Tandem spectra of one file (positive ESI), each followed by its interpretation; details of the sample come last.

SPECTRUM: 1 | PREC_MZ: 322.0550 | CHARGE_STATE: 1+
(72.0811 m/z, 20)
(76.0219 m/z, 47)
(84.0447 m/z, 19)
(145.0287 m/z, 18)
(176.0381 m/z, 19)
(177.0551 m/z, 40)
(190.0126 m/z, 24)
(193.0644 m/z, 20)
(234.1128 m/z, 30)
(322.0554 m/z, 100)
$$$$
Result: Precursor loses C5H8O4 to 190.0126. Fragments with one fitting formula: 84.0447 C4H6NO+, 72.0811 C4H10N+. Often a marker: 84.0447 (glutamate or glutamine fragment); isomers are possible. Eluted at 77 s.

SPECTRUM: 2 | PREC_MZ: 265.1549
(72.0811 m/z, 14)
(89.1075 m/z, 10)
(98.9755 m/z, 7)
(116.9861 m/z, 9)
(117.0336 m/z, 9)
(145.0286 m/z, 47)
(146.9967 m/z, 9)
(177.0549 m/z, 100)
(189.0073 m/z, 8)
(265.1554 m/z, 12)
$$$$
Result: Likely Feruloylputrescine, COc1cc(C=CC(=O)NCCCCN)ccc1O (C14H20N2O3, [M+H]+). Likely class: Cinnamic acids and derivatives. A better scan would help confirm this. Estimated probability 0.88. Eluted at 79 s.
Peak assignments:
- 72.0811 C4H10N+
- 89.1075 C4H13N2+
- 117.0336 C8H5O+
- 145.0286 C9H5O2+
- 177.0549 C10H9O3+ feruloyl acylium
- 265.1554 C14H21N2O3+ precursor
Ranked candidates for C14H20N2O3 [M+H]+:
- Feruloylputrescine, COc1cc(C=CC(=O)NCCCCN)ccc1O, p=88%
- other, p=12%

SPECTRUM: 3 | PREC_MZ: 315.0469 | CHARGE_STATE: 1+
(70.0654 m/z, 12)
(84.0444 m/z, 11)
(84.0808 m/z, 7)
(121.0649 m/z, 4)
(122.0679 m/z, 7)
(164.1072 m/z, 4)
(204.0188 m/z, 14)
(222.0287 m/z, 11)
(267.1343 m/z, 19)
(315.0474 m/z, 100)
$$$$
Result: Fragments with one fitting formula: 121.0649 C8H9O+, 84.0808 C5H10N+, 84.0444 C4H6NO+, 70.0654 C4H8N+. Often a marker: 84.0808 (lysine or pipecolate immonium), 84.0444 (glutamate or glutamine fragment), 70.0654 (proline immonium); isomers are possible. Eluted at 79 s.

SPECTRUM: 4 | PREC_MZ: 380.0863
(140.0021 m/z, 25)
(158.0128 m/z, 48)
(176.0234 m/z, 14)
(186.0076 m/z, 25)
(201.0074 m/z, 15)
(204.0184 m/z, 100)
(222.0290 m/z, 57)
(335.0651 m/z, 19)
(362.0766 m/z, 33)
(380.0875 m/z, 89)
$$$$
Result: Reads as metal adduct ion. A better scan would help confirm this. Estimated probability 0.60. Eluted at 79 s.

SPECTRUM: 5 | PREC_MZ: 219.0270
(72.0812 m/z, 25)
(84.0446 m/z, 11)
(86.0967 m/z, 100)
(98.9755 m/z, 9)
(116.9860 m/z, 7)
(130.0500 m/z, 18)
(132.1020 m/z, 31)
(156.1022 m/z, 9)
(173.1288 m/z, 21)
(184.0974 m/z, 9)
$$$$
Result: Fragments with one fitting formula: 130.0500 C5H8NO3+, 84.0446 C4H6NO+. Eluted at 80 s.

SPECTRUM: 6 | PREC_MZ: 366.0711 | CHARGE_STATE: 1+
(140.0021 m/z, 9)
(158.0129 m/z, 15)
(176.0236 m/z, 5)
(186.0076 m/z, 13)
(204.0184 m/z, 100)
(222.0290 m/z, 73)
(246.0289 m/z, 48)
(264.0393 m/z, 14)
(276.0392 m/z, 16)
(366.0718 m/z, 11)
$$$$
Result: Reads as metal adduct ion. Estimated probability 0.74. Eluted at 80 s.

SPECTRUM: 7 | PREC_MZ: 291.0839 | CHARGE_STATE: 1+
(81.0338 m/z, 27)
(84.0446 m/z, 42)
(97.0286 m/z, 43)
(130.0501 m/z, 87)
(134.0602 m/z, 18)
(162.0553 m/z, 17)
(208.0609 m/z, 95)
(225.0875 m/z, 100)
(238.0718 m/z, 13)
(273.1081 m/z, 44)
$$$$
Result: Fragments with one fitting formula: 130.0501 C5H8NO3+, 97.0286 C5H5O2+, 84.0446 C4H6NO+, 81.0338 C5H5O+. Often a marker: 84.0446 (glutamate or glutamine fragment); isomers are possible. Eluted at 81 s.

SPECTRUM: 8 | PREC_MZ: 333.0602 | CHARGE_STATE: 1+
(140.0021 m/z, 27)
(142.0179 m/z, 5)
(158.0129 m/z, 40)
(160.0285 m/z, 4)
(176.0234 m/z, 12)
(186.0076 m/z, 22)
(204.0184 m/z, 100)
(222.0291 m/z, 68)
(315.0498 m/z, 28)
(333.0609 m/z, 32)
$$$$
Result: Reads as metal adduct ion. Estimated probability 0.72. Eluted at 81 s.

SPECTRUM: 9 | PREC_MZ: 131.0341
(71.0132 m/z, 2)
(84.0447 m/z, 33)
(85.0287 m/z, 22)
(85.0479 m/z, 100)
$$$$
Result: Likely formula C5H6O4 ([M+H]+, ion C5H7O4+). Some main peaks are unassigned, so the spectrum may be mixed. Eluted at 83 s.

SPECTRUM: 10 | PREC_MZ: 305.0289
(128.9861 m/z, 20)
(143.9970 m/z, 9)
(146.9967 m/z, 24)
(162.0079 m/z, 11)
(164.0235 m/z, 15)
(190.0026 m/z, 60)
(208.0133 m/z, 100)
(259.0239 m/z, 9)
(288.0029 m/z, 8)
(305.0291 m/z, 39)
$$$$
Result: Reads as metal adduct ion. Estimated probability 0.67. Eluted at 87 s.

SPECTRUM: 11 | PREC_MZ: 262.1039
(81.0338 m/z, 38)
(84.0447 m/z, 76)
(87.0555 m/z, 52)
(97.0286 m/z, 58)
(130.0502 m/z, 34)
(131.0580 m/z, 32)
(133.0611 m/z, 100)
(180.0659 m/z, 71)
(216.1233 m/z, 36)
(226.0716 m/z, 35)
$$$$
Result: [M+H]+ of C9H15N3O6; best candidate, uncertain: gamma-Glutamylasparagine, NC(=O)CC(NC(=O)CCC(N)C(=O)O)C(=O)O. Likely class: Carboxylic acids and derivatives. Estimated probability 0.61. Eluted at 92 s.
Peak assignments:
- 81.0338 C5H5O+
- 84.0447 C4H6NO+
- 87.0555 C3H7N2O+
- 97.0286 C5H5O2+
- 130.0502 C5H8NO3+
- 133.0611 C4H9N2O3+
Ranked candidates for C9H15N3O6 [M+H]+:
- gamma-Glutamylasparagine, NC(=O)CC(NC(=O)CCC(N)C(=O)O)C(=O)O, p=61%
- glu-asn, NC(=O)CC(NC(=O)C(N)CCC(=O)O)C(=O)O, p=4%
- other, p=35%

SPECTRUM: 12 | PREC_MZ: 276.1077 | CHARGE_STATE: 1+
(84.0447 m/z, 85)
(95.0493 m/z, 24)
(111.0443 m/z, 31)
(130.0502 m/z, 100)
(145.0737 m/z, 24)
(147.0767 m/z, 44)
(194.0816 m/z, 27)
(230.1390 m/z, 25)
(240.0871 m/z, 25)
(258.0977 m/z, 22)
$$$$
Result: Best ion formula, uncertain: C11H18NO7+. This ion alone may not settle the call. Estimated probability 0.79. Eluted at 92 s.
Peak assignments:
- 84.0447 C4H6NO+
- 95.0493 C6H7O+
- 111.0443 C6H7O2+
- 130.0502 C5H8NO3+
- 194.0816 C10H12NO3+ loss of CH6O4
- 240.0871 C11H14NO5+ loss of 2 H2O
- 258.0977 C11H16NO6+ loss of H2O

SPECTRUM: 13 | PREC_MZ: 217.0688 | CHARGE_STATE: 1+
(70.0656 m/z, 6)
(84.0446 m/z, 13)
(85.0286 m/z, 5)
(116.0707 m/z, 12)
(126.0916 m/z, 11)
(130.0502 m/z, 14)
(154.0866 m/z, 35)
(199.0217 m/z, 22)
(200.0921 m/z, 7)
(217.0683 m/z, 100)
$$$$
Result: Fragments with one fitting formula: 84.0446 C4H6NO+, 70.0656 C4H8N+. Often a marker: 84.0446 (glutamate or glutamine fragment), 70.0656 (proline immonium); isomers are possible. Eluted at 92 s.

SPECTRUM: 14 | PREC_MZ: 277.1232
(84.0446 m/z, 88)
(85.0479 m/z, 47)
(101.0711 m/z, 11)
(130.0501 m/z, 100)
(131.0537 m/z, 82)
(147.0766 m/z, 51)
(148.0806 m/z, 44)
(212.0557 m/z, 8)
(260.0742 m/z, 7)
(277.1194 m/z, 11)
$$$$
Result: Tentatively gamma-Glutamylglutamine, NC(=O)CCC(NC(=O)CCC(N)C(=O)O)C(=O)O or a related isomer (C10H17N3O6, [M+H]+). What was isolated is the M+1 isotope of that ion. Estimated probability 0.54. Eluted at 95 s.

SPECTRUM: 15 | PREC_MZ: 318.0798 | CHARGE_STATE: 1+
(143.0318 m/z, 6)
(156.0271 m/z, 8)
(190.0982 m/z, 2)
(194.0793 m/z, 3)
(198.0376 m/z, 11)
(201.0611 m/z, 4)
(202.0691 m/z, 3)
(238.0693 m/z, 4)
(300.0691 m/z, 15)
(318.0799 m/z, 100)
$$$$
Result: [M+Na]+ of C10H17NO9; best candidate, uncertain: O=CC(NC(CC(=O)O)C(=O)O)C(O)C(O)C(O)CO. Estimated probability 0.54. Eluted at 95 s.
Peak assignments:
- 143.0318 C4H8NaO4+
- 156.0271 C4H7NNaO4+
- 194.0793 C8H13NNaO3+
- 198.0376 C6H9NNaO5+
- 201.0611 C5H13O8+
- 202.0691 C6H13NNaO5+
- 238.0693 C9H13NNaO5+ loss of CH4O4
- 300.0691 C10H15NNaO8+ loss of H2O
- 318.0799 C10H17NNaO9+ precursor
Ranked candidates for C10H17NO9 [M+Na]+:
- O=CC(NC(CC(=O)O)C(=O)O)C(O)C(O)C(O)CO, p=54%
- O=C(O)CC(N=CC(O)C(O)C(O)C(O)CO)C(=O)O (in silico), p=3%
- other, p=43%

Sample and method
Organism or sample type: Solanum lycopersicum
Mass spectrometer: Q Exactive
Study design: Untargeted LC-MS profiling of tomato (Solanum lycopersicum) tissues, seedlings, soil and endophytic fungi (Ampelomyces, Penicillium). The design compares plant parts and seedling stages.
Run details: material: Core; extract: methanol-water (1:1); method: Scherzo column, positive ESI, Q Exactive
Title: Tomato Endophyte Positive Mode
